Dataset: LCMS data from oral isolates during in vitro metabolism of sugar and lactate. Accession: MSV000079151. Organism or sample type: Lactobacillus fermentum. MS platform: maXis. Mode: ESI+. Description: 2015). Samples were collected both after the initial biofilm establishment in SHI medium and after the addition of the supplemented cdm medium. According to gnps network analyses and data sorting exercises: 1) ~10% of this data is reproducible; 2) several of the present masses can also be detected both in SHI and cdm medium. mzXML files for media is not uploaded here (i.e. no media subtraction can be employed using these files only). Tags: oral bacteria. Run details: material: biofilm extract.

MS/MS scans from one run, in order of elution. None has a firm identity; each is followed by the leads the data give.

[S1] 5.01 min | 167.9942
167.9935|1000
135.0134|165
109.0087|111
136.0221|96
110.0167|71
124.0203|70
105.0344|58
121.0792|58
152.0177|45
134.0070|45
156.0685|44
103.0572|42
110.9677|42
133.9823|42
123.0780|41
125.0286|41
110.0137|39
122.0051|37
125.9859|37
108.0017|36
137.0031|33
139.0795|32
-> Tentatively 2-Mercaptobenzothiazole, Sc1nc2ccccc2s1 (C7H5NS2, [M+H]+).

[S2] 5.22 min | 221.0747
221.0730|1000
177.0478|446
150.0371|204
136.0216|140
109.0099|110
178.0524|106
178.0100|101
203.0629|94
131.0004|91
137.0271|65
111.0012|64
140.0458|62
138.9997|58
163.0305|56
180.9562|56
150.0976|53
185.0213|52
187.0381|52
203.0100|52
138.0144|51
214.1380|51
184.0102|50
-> Losses from the precursor: H2O to 203.0629. [M+H]+ of C11H12N2OS, probably 2-(4-Morpholinyl)benzothiazole, c1ccc2sc(N3CCOCC3)nc2c1. Class: Benzothiazoles.
Ranked candidates for C11H12N2OS [M+H]+: 2-(4-Morpholinyl)benzothiazole, c1ccc2sc(N3CCOCC3)nc2c1 (0.79); none of these (0.21)

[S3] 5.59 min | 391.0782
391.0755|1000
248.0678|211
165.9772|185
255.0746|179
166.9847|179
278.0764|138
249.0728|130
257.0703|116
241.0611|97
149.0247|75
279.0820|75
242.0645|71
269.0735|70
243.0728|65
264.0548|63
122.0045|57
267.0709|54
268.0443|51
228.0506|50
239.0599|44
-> Formula: undetermined. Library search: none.

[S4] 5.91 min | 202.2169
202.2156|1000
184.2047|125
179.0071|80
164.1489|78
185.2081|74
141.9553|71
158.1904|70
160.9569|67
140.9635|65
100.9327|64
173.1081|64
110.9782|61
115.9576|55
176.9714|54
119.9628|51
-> Losses from the precursor: H2O to 184.2047. Best ion formula, uncertain: C12H28NO+.

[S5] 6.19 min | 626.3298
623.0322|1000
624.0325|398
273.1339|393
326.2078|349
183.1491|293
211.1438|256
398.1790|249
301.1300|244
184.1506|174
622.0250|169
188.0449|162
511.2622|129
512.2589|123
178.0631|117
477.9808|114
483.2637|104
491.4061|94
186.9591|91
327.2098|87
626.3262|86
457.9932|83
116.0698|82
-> C31H44N7O7+; most likely C31H43N7O7 as [M+H]+. No structure assigned. This scan alone may not settle the call.

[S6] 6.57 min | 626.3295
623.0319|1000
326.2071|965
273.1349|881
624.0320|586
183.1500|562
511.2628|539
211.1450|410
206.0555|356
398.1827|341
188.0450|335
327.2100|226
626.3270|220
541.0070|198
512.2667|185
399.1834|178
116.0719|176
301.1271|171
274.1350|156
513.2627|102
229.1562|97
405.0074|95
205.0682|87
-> C31H44N7O7+; most likely C31H43N7O7 as [M+H]+. No structure assigned.

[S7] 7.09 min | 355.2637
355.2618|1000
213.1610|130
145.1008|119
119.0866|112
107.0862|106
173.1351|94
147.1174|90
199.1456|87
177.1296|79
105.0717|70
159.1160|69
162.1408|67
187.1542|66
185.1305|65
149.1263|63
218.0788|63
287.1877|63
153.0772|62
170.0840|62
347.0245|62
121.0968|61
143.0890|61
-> Best ion formula, uncertain: C24H35O2+.

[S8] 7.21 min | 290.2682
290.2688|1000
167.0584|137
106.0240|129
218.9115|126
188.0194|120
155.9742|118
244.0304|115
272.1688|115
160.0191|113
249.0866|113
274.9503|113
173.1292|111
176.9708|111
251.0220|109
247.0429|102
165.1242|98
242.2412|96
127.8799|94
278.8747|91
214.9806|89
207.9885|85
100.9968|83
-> Best ion formula, uncertain: C16H36NO3+. This scan alone may not settle the call. Much of the strong signal is not assigned to this ion.

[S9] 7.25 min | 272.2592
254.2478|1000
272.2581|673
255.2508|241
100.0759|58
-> Losses from the precursor: H2O to 254.2478. C16H34NO2+; most likely C16H33NO2 as [M+H]+. No structure assigned. This scan alone may not settle the call.

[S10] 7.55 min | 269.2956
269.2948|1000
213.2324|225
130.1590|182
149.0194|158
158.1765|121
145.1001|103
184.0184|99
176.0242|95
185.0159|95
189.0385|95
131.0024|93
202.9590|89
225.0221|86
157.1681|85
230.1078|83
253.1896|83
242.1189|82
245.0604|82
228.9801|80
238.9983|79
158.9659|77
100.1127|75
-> Losses from the precursor: C4H8 to 213.2324. Small ions: 157.1681 C9H21N2+, 130.1590 C8H20N+, 100.1127 C6H14N+. Formula: undetermined. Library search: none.

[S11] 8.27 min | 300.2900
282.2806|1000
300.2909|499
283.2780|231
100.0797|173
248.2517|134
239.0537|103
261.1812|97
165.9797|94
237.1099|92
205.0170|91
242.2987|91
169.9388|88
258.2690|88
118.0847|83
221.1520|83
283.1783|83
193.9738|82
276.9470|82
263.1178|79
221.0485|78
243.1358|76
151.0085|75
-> C18H38NO2+; most likely C18H37NO2 as [M+H]+. No structure assigned.

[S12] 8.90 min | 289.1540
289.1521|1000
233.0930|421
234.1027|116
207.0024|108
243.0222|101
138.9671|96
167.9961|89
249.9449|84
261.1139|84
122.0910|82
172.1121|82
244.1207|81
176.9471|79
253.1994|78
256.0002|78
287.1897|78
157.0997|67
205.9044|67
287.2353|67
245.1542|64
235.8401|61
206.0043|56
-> Best ion formula, uncertain: C12H27NaO4P+. This scan alone may not settle the call.

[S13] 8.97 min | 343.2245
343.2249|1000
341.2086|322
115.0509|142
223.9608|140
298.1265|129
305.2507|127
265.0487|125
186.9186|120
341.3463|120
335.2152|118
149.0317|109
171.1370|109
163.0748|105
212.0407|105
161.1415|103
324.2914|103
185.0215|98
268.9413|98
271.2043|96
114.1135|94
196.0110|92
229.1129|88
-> Best ion formula, uncertain: C20H32NaO3+. This ion alone may not settle the call.

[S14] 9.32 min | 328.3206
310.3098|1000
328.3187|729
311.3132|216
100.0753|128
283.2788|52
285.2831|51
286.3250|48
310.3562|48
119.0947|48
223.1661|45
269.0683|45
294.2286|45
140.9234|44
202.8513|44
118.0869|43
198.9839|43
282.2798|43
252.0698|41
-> Losses from the precursor: H2O to 310.3098. Best ion formula, uncertain: C20H42NO2+.

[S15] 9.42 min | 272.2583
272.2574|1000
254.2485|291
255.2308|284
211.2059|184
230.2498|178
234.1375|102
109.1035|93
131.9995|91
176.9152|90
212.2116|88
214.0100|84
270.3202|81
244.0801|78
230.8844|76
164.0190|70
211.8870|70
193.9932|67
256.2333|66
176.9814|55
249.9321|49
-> Losses from the precursor: NH3 to 255.2308. The ion is C16H34NO2+.

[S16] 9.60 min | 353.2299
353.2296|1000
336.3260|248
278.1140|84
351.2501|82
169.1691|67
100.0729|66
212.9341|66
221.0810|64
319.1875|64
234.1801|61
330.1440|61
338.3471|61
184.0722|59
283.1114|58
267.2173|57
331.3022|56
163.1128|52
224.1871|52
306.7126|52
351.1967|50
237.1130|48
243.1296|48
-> Losses from the precursor: C5H7NO3 to 224.1871. Small ions: 169.1691 C10H21N2+. Formula: undetermined. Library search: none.

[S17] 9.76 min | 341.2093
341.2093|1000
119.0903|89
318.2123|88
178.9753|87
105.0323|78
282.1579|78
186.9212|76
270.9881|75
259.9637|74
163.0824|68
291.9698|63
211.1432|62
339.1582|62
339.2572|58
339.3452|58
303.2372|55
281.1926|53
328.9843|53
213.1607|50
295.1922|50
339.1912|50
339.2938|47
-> Best ion formula, uncertain: C22H29O3+. This scan alone may not settle the call.

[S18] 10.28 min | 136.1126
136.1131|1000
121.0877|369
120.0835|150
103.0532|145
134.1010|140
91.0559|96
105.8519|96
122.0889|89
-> The ion is C9H14N+. This scan alone may not settle the call.

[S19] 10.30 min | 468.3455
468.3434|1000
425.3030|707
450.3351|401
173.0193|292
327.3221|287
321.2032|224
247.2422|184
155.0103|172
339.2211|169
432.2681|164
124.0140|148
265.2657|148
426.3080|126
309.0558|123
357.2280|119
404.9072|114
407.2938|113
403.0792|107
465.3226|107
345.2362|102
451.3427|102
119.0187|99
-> Losses from the precursor: H2O to 450.3351, C2H8NO4P to 327.3221, C8H13NO5 to 265.2657. The ion is C23H51NO6P+. This scan alone may not settle the call.

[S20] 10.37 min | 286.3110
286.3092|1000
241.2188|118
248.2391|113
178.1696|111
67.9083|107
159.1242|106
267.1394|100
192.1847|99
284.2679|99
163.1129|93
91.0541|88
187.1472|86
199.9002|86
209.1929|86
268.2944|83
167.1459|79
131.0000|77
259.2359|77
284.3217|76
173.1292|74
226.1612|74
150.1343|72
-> Best ion formula, uncertain: C18H40NO+. This scan alone may not settle the call.

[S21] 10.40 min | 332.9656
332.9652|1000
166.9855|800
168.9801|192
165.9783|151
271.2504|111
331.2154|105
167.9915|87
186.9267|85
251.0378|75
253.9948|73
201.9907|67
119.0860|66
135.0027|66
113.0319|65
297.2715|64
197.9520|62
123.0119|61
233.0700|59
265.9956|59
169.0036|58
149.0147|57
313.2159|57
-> Reads as inorganic or metal-containing ion. This scan alone may not settle the call.

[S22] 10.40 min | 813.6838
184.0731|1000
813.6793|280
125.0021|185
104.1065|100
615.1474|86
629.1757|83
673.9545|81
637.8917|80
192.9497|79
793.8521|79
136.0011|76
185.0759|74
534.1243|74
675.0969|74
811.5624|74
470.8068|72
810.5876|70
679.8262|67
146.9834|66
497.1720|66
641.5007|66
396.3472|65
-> C47H94N2O6P+; most likely C47H93N2O6P as [M+H]+. No structure assigned.
